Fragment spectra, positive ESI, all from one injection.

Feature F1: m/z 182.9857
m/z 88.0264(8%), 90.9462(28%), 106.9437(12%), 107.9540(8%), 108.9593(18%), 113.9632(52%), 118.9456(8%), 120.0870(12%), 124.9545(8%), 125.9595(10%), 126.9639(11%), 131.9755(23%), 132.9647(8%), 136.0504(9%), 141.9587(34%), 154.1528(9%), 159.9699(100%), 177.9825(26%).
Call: Reads as inorganic or metal-containing ion. Confidence 0.80. Observed at 36 s.

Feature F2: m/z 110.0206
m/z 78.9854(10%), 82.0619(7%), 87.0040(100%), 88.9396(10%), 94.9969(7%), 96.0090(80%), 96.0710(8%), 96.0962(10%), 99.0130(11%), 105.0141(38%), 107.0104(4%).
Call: Probably not a sample metabolite as such: magnesium adduct ion, MgC2H4N3O+. This scan alone may not settle the call. Confidence 0.88. Observed at 54 s.

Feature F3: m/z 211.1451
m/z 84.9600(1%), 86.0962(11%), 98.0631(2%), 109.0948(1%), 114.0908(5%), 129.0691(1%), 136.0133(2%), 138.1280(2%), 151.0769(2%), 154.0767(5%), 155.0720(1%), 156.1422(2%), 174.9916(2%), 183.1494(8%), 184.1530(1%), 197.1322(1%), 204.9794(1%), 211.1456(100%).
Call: Mass differences fit CO to 183.1494. Observed at 58 s.

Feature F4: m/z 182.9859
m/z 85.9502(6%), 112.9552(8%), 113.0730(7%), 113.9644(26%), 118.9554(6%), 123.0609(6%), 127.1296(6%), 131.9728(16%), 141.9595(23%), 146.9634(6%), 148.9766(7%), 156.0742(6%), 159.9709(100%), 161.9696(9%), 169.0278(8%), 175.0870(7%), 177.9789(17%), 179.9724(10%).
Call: Reads as inorganic or metal-containing ion. This scan alone may not settle the call. Confidence 0.78. Observed at 63 s.

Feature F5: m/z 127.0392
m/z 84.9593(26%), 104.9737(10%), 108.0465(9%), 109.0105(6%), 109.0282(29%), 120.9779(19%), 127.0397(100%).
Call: Mass differences fit H2O to 109.0282. Ion formula C6H7O3+; adduct and structure open. Observed at 71 s.

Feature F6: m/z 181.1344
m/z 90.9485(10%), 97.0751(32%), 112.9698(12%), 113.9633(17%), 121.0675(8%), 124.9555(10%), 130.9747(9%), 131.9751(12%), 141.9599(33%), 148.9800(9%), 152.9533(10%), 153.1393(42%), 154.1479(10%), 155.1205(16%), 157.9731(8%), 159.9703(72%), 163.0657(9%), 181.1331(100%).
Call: Mass differences fit CO to 153.1393. Ion formula probably C10H17N2O+. This scan alone may not settle the call. Observed at 78 s.

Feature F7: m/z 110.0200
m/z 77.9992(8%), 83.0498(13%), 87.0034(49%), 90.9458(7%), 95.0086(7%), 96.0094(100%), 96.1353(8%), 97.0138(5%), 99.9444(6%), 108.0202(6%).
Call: Probably not a sample metabolite as such: magnesium adduct ion, MgC2H7O2Na+. This scan alone may not settle the call. Confidence 0.80. Observed at 79 s.

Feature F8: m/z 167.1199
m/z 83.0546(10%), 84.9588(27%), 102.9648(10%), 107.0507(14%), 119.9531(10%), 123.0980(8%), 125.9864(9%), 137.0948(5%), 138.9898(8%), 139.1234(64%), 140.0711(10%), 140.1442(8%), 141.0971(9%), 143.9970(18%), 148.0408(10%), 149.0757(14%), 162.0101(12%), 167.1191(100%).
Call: No confident match or formula. Observed at 81 s.

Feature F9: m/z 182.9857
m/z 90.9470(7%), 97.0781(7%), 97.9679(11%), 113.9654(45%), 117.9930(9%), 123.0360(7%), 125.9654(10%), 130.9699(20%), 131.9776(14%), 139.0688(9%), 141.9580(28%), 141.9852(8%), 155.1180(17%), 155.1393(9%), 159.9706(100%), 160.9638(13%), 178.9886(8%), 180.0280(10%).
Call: Reads as inorganic or metal-containing ion. This scan alone may not settle the call. Confidence 0.75. Observed at 88 s.

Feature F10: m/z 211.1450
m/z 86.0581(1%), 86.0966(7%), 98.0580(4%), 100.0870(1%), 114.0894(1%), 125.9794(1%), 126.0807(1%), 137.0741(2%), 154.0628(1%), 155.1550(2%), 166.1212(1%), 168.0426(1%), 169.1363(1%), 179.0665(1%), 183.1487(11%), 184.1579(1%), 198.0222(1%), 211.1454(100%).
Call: Mass differences fit CO to 183.1487. Observed at 94 s.

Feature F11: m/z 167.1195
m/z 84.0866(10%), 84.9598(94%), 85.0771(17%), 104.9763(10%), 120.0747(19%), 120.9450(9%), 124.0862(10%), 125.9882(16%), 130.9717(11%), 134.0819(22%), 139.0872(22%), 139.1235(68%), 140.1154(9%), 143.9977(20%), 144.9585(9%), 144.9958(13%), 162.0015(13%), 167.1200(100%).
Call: Mass differences fit CO to 139.1235, C2H4 to 139.0872. Observed at 110 s.

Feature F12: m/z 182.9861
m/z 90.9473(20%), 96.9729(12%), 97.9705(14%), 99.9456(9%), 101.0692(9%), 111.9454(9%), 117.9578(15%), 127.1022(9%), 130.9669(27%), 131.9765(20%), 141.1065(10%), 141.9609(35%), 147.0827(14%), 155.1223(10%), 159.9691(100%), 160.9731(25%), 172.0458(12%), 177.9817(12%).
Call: Reads as inorganic or metal-containing ion. This scan alone may not settle the call. Confidence 0.73. Observed at 124 s.

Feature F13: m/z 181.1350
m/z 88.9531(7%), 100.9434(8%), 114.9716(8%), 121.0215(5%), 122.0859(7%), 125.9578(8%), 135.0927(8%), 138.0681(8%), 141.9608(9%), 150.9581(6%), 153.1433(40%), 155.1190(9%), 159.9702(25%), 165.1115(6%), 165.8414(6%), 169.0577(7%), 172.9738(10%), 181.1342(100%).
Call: Mass differences fit C2H6O to 135.0927. Ion formula probably C10H17N2O+. This scan alone may not settle the call. Observed at 133 s.

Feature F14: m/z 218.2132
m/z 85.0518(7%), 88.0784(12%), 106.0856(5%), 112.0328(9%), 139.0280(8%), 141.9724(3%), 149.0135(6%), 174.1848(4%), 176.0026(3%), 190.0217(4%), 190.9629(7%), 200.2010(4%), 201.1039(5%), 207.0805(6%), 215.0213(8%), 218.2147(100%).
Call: Mass differences fit H2O to 200.2010. Observed at 162 s.

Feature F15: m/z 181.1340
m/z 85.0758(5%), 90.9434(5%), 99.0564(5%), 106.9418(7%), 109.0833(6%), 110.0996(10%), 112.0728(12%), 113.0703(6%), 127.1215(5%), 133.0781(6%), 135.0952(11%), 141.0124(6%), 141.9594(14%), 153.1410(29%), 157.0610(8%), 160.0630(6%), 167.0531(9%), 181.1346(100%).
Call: Mass differences fit C5H8 to 113.0703. Ion formula C10H17N2O+; adduct and structure open. This scan alone may not settle the call. Observed at 167 s.

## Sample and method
Study organism: Homo sapiens
Instrument: maXis
Medium: reinforced clostridial medium
Method: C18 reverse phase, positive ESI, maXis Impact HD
Extract: SPE, 100% methanol elution
Setting: anaerobic
Strain: Bacteroides cellulosilyticus CL02T12C19
Material: culture supernatant
Title: HMP cultures full set
